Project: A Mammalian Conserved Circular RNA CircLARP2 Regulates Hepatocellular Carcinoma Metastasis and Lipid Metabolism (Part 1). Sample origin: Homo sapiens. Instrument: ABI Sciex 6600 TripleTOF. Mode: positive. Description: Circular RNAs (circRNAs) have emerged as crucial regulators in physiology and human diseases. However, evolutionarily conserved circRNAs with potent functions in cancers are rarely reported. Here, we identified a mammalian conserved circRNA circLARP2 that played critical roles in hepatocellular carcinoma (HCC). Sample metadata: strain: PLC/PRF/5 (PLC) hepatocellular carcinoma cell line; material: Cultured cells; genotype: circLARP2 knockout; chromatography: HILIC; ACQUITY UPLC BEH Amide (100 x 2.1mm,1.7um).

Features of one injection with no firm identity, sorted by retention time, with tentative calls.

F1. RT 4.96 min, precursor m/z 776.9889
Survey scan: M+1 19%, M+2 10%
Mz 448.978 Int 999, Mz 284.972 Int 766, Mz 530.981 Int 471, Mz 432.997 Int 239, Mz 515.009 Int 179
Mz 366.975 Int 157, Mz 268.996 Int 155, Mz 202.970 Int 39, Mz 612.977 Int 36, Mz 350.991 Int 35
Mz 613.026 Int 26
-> Probably not a sample metabolite as such: salt cluster ion, C18H27O18Na9K+. Estimated probability 0.59.

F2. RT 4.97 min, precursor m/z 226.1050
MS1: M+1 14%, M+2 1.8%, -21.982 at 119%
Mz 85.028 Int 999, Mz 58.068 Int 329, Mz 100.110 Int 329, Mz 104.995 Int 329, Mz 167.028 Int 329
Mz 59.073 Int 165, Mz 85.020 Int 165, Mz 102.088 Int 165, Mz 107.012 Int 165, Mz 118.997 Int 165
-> Likely Acetylcarnitine, CC(=O)OC(CC(=O)O)C[N+](C)(C)C (C9H17NO4, [M+Na]+). This ion alone may not settle the call. Estimated probability 0.75.
Annotated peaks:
  m/z 85.028 C4H5O2+ acylcarnitine marker

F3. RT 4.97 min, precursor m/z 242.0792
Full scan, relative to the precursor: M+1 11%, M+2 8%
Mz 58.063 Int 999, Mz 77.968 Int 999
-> Composition C9H17KNO4+; not identified further. This ion alone may not settle the call. Some main peaks are unassigned, so the spectrum may be mixed.

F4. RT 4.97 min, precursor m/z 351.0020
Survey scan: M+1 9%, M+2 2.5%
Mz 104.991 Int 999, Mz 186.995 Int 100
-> Probably not a sample metabolite as such: salt cluster ion, C8H12O8Na5+. Estimated probability 0.93.

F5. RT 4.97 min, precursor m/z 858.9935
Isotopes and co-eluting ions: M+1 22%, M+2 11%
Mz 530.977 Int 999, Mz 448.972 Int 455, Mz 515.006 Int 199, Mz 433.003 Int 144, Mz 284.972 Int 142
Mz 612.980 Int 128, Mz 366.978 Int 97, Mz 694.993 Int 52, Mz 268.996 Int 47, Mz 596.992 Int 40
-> Probably not a sample metabolite as such: salt cluster ion, C18H30O22PNa10+. Estimated probability 0.90.

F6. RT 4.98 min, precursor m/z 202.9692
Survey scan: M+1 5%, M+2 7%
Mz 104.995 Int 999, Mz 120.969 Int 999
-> Probably not a sample metabolite as such: salt cluster ion, C2H6O6PNa2+. Estimated probability 0.97.

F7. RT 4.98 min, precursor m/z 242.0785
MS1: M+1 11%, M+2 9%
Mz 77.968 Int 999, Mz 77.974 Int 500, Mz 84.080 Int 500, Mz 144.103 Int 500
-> Composition C9H17KNO4+; not identified further. This ion alone may not settle the call.

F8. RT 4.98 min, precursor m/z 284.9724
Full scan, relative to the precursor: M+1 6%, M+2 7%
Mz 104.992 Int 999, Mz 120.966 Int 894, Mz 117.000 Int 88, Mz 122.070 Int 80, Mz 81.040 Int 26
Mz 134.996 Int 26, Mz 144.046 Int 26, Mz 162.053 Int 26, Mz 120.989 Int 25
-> Probably not a sample metabolite as such: salt cluster ion, C4H9O8PNa3+. Estimated probability 0.97.

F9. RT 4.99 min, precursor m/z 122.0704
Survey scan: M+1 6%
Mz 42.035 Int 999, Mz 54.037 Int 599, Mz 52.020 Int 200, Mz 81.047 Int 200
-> Best ion formula, uncertain: C6H8N3+.

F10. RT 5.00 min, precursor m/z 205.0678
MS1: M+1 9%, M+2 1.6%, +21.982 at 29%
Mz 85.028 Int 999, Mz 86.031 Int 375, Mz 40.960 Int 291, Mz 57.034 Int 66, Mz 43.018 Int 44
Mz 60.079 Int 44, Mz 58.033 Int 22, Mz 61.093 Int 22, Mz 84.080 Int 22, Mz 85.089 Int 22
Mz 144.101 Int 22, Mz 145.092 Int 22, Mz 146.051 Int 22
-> Likely Mannitol, OCC(O)C(O)C(O)C(O)CO or a close isomer (C6H14O6, [M+Na]+). Estimated probability 0.80.
Annotated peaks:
  m/z 85.028 C4H5O2+
  m/z 57.034 C3H5O+
  m/z 43.018 C2H3O+
Structure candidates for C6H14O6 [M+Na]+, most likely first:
  Mannitol, OCC(O)C(O)C(O)C(O)CO, p=0.80
  not listed, p=0.20

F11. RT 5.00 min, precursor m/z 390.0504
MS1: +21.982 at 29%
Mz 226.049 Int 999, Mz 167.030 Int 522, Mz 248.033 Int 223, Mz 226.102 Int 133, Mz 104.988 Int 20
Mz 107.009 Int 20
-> Tentative formulas, best first: C14H17ClN3O6S+ (100% of fragment height).

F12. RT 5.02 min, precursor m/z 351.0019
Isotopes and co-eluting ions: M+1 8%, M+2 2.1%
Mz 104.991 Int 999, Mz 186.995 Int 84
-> Probably not a sample metabolite as such: salt cluster ion, C8H12O8Na5+. Estimated probability 0.93.

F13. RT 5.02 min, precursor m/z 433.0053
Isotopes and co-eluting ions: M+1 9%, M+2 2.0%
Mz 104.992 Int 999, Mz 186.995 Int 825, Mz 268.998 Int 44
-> Probably not a sample metabolite as such: salt cluster ion, C10H15O10Na6+. Estimated probability 0.87.

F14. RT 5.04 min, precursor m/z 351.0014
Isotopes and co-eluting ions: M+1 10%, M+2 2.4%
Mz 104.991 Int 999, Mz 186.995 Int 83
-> Probably not a sample metabolite as such: salt cluster ion, C8H12O8Na5+. Estimated probability 0.93.

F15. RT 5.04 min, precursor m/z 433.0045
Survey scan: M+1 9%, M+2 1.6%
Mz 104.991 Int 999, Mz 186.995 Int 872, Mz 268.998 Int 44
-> Probably not a sample metabolite as such: salt cluster ion, C10H15O10Na6+. Estimated probability 0.87.
